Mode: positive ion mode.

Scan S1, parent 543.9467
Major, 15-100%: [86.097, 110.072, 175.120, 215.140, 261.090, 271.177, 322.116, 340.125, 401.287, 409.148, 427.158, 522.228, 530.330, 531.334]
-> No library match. No confident formula. Fragments with one fitting formula: 86.097 C5H12N+. Observed at 4.5 min.

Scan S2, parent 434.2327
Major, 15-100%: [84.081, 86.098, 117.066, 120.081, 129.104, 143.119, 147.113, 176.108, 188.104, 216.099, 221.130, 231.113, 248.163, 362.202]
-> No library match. No confident formula. Fragments with one fitting formula: 147.113 C6H15N2O2+, 143.119 C7H15N2O+, 129.104 C6H13N2O+, 120.081 C8H10N+, 117.066 C4H9N2O2+, 86.098 C5H12N+, 84.081 C5H10N+. Observed at 3.3 min.

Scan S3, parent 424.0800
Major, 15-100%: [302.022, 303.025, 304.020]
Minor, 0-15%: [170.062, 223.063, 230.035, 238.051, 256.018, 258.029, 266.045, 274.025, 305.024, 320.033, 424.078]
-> Tentatively CCOC(=O)c1c(COCC(=O)O)nc(CO)c(C(=O)O)c1-c1ccccc1Cl or a related isomer (C19H18ClNO8, [M+H]+). Likely class: Benzene and substituted derivatives. (p = 0.52). Observed at 4.2 min.
Candidates for C19H18ClNO8 [M+H]+, with the chance of each: CCOC(=O)c1c(COCC(=O)O)nc(CO)c(C(=O)O)c1-c1ccccc1Cl (0.27); CCOC(=O)c1c(COCC(=O)O)nc(C)c(C(=O)O)c1-c1c(O)cccc1Cl (in silico) (0.04); none of these (0.69)
Annotated peaks: m/z 266.045 C9H13ClNO6+; m/z 302.022 C15H9ClNO4+; m/z 320.033 C15H11ClNO5+; m/z 424.078 precursor

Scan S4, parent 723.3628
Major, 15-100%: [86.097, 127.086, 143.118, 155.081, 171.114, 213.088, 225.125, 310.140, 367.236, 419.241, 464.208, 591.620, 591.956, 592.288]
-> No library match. No confident formula. Fragments with one fitting formula: 86.097 C5H12N+. Observed at 4.2 min.

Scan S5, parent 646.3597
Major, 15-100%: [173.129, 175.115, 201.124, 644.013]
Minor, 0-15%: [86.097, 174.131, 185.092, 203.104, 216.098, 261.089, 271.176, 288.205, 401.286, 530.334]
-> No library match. No confident formula. Fragments with one fitting formula: 86.097 C5H12N+. Observed at 4.7 min.

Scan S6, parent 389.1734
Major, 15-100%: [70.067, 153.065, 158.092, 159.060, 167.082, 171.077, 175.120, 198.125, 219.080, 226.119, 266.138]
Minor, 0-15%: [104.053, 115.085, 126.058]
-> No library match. No confident formula. Fragments with one fitting formula: 171.077 C7H11N2O3+, 158.092 C6H12N3O2+. Observed at 3.1 min.

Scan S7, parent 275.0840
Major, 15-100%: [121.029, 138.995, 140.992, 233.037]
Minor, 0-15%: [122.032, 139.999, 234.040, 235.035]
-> Tentatively (4-chlorophenyl)-(4-propan-2-yloxyphenyl)methanone, CC(C)Oc1ccc(C(=O)c2ccc(Cl)cc2)cc1 (C16H15ClO2, [M+H]+). Likely class: Benzene and substituted derivatives. (p = 0.55). Observed at 7.4 min.
Candidates for C16H15ClO2 [M+H]+, with the chance of each: (4-chlorophenyl)-(4-propan-2-yloxyphenyl)methanone, CC(C)Oc1ccc(C(=O)c2ccc(Cl)cc2)cc1 (0.55); (3-chlorophenyl)-(4-propan-2-yloxyphenyl)methanone, CC(C)Oc1ccc(C(=O)c2cccc(Cl)c2)cc1 (0.15); (2-chlorophenyl)-(4-propan-2-yloxyphenyl)methanone, CC(C)Oc1ccc(C(=O)c2ccccc2Cl)cc1 (0.12); none of these (0.18)
Annotated peaks: m/z 121.029 C7H5O2+; m/z 138.995 C7H4ClO+; m/z 233.037 C13H10ClO2+ (loss of C3H6)

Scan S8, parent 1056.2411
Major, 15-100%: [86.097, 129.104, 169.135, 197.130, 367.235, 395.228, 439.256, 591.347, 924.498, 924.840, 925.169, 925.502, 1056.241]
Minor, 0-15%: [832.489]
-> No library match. No confident formula. Fragments with one fitting formula: 169.135 C9H17N2O+, 86.097 C5H12N+. Observed at 6.0 min.

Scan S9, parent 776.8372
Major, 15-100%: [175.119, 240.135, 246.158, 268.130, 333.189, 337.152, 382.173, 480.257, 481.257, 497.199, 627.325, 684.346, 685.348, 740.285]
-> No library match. No confident formula. Observed at 4.0 min.

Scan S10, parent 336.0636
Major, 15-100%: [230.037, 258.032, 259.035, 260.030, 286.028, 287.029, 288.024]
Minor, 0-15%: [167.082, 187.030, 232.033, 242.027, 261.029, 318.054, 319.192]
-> Tentatively COC(=O)c1c(C)nc(CO)c(C(=O)O)c1-c1ccccc1Cl (C16H14ClNO5, [M+H]+). Likely class: Benzene and substituted derivatives. (p = 0.52). Observed at 4.2 min.
Candidates for C16H14ClNO5 [M+H]+, with the chance of each: COC(=O)c1c(C)nc(CO)c(C(=O)O)c1-c1ccccc1Cl (0.52); COC(=O)c1c(CO)nc(C)c(C(=O)O)c1-c1ccccc1Cl (in silico) (0.06); none of these (0.42)
Annotated peaks: m/z 230.037 C13H9ClNO+; m/z 258.032 C14H9ClNO2+ (loss of C2H6O3); m/z 286.028 C15H9ClNO3+ (loss of CH6O2); m/z 318.054 C16H13ClNO4+ (loss of H2O)

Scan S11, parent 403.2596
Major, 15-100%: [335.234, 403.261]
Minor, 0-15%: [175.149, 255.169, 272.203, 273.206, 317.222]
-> [M+H]+ of C23H34N2O4, probably Mandelicacidbenzylester, CC(C)(NC(=O)C1CCC2C3CCC4NC(=O)C=CC4(C)C3CCC12C)C(=O)O. (p = 0.75). Observed at 4.9 min.
Candidates for C23H34N2O4 [M+H]+, with the chance of each: Mandelicacidbenzylester, CC(C)(NC(=O)C1CCC2C3CCC4NC(=O)C=CC4(C)C3CCC12C)C(=O)O (0.75); none of these (0.25)
Annotated peaks: m/z 175.149 C13H19+; m/z 272.203 C18H26NO+ (*C1CCC2C3CCC4NC(=O)C=CC4(C)C3CCC12C); m/z 317.222 C19H29N2O2+ (*NC(=O)C1CCC2C3CCC4NC(=O)C=CC4(C)C3CCC12C); m/z 335.234 C19H31N2O3+ (loss of C4H4O); m/z 403.261 precursor

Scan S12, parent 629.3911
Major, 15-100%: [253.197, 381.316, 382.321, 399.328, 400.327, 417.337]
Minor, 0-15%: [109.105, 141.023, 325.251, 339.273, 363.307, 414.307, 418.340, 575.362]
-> Ion formula probably C33H57O11+. The call may need more than this one scan. Observed at 5.5 min.

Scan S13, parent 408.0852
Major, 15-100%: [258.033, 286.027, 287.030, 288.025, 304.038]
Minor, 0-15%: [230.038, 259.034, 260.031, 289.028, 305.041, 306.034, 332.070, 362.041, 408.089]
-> Tentatively CCOC(=O)c1c(COCC(=O)O)nc(C)c(C(=O)O)c1-c1ccccc1Cl (C19H18ClNO7, [M+H]+). Likely class: Benzene and substituted derivatives. (p = 0.50). Observed at 4.4 min.
Candidates for C19H18ClNO7 [M+H]+, with the chance of each: CCOC(=O)c1c(COCC(=O)O)nc(C)c(C(=O)O)c1-c1ccccc1Cl (0.50); none of these (0.50)
Annotated peaks: m/z 258.033 C14H9ClNO2+; m/z 286.027 C15H9ClNO3+; m/z 304.038 C15H11ClNO4+; m/z 306.034 C18H9ClNO2+; m/z 408.089 precursor

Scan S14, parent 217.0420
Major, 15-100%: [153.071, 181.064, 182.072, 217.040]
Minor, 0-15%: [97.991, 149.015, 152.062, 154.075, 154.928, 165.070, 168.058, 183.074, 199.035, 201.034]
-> Ion formula probably C13H10ClO+. The call may need more than this one scan. Observed at 5.8 min.

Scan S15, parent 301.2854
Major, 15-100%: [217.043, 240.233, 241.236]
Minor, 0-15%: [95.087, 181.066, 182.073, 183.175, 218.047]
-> Ion formula probably C17H37N2O2+. The call may need more than this one scan. (p = 0.76). Observed at 5.8 min.
Candidates for C17H36N2O2 [M+H]+, with the chance of each: lauramidopropyl dimethylamine oxide, CCCCCCCCCCCC(=O)NCCC[N+](C)(C)[O-] (0.20); none of these (0.80)
Annotated peaks: m/z 183.175 C12H23O+; m/z 240.233 C15H30NO+ (loss of C2H7NO)

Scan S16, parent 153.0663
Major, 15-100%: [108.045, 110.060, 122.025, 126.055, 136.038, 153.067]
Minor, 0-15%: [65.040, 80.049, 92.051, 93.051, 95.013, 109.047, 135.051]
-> [M+H]+ of C7H8N2O2, probably N1-Methyl-2-pyridone-5-carboxamide, Cn1cc(C(N)=O)ccc1=O. Likely class: Pyridines and derivatives. A better scan would help confirm this. (p = 0.88). Observed at 0.4 min.
Candidates for C7H8N2O2 [M+H]+, with the chance of each: N1-Methyl-2-pyridone-5-carboxamide, Cn1cc(C(N)=O)ccc1=O (0.88); none of these (0.12)
Annotated peaks: m/z 95.013 C5H3O2+ (loss of C2H6N2); m/z 108.045 C6H6NO+ (loss of CH3NO); m/z 110.060 C6H8NO+ (loss of HNCO); m/z 126.055 C6H8NO2+ (loss of HCN); m/z 153.067 precursor

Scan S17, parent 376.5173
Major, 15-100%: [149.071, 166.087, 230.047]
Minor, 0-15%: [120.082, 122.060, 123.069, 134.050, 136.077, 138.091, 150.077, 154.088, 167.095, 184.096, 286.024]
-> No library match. No confident formula. Fragments with one fitting formula: 154.088 C8H12NO2+, 120.082 C8H10N+. Observed at 4.4 min.

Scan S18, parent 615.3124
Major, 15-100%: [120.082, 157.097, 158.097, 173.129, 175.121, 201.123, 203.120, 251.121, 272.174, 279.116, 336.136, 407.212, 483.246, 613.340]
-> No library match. No confident formula. Fragments with one fitting formula: 158.097 C11H12N+, 120.082 C8H10N+. Observed at 4.0 min.

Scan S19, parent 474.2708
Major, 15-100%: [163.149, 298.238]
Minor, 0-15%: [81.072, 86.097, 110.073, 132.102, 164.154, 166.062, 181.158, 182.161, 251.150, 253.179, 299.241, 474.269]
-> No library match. No confident formula. Neutral losses: C6H8O6 to 298.238. Fragments with one fitting formula: 163.149 C12H19+, 86.097 C5H12N+. Observed at 3.9 min.

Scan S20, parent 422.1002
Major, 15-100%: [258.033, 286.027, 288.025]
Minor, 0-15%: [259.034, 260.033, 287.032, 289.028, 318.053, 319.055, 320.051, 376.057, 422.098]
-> [M+H]+ of C20H20ClNO7, probably O-Des[2-aminoethyl]-O-carboxymethyl dehydroamlodipine, CCOC(=O)c1c(COCC(=O)O)nc(C)c(C(=O)OC)c1-c1ccccc1Cl. Likely class: Benzene and substituted derivatives. (p = 0.88). Observed at 5.6 min.
Candidates for C20H20ClNO7 [M+H]+, with the chance of each: O-Des[2-aminoethyl]-O-carboxymethyl dehydroamlodipine, CCOC(=O)c1c(COCC(=O)O)nc(C)c(C(=O)OC)c1-c1ccccc1Cl (0.88); none of these (0.12)
Annotated peaks: m/z 258.033 C14H9ClNO2+; m/z 260.033 C10H11ClNO5+; m/z 286.027 C15H9ClNO3+; m/z 318.053 C16H13ClNO4+; m/z 422.098 precursor

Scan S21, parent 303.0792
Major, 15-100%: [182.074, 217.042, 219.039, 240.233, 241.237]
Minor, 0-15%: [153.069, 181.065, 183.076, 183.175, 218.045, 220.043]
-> Ion formula probably C17H16ClO3+. (p = 0.77). Observed at 5.8 min.
Candidates for C17H17ClO4 [M+H-H2O]+, with the chance of each: Fenirofibrate, CC(C)(Oc1ccc(C(O)c2ccc(Cl)cc2)cc1)C(=O)O (0.30); none of these (0.70)
Annotated peaks: m/z 181.065 C13H9O+; m/z 182.074 C13H10O+•; m/z 217.042 C13H10ClO+ (loss of C4H6O2)

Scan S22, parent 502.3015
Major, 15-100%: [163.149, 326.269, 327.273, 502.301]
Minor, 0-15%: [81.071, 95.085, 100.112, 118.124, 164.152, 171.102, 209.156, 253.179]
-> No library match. No confident formula. Neutral losses: C6H8O6 to 326.269. Fragments with one fitting formula: 163.149 C12H19+, 118.124 C6H16NO+, 100.112 C6H14N+. Observed at 4.2 min.

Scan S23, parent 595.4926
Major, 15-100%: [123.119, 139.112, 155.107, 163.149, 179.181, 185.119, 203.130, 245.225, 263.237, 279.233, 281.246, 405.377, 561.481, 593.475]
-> Ion formula probably C36H67O6+. A better scan would help confirm this. Observed at 9.8 min.

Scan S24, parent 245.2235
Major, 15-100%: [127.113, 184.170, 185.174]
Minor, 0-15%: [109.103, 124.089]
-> Tentatively N,N-dimethyl-3-(octanoylamino)propan-1-amine oxide, CCCCCCCC(=O)NCCC[N+](C)(C)[O-] (C13H28N2O2, [M+H]+). (p = 0.51). Observed at 4.3 min.
Candidates for C13H28N2O2 [M+H]+, with the chance of each: N,N-dimethyl-3-(octanoylamino)propan-1-amine oxide, CCCCCCCC(=O)NCCC[N+](C)(C)[O-] (0.51); none of these (0.49)
Annotated peaks: m/z 127.113 C8H15O+; m/z 184.170 C11H22NO+ (loss of C2H7NO)

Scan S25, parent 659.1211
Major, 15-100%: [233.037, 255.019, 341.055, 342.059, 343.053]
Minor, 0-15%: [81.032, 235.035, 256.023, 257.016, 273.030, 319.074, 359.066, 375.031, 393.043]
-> Ion formula C34H30Cl2NaO8+; adduct and structure open. Observed at 6.3 min.

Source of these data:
Sample origin: Homo sapiens
MS platform: maXis
Material: blood plasma
Clinical group: HIV-, Current MDD
Study: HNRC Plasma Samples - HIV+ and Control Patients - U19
